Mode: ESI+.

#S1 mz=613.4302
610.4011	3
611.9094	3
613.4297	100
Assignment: Best ion formula, uncertain: C32H62NaO9+. This ion alone may not settle the call. RT = 9.1 min

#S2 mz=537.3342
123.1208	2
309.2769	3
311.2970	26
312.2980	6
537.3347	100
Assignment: Best ion formula, uncertain: C32H50KO4+. This ion alone may not settle the call. RT = 9.2 min

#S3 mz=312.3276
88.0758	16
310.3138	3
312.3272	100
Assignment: Ion C20H42NO+, likely [M+H]+ of C20H41NO; structure open. Confidence 0.82. RT = 9.4 min.
Possible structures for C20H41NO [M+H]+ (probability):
4-hexadecylmorpholine, CCCCCCCCCCCCCCCCN1CCOCC1 0.34
none of these 0.66
Peaks:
88.0758 C4H10NO+
312.3272 C20H42NO+ (precursor)

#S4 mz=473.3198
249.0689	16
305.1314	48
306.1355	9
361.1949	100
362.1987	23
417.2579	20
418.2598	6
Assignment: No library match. Candidate ion formulas, none certain: C28H45N2O2S+ 0.27. RT = 9.8 min

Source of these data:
Source given for the study: food metagenome
Mass spectrometer: maXis
Method: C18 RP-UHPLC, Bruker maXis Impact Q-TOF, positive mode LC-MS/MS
Extract: ethanol
Material: food and beverage
Data set: Global Foodomics dataset 3500
Keywords: food
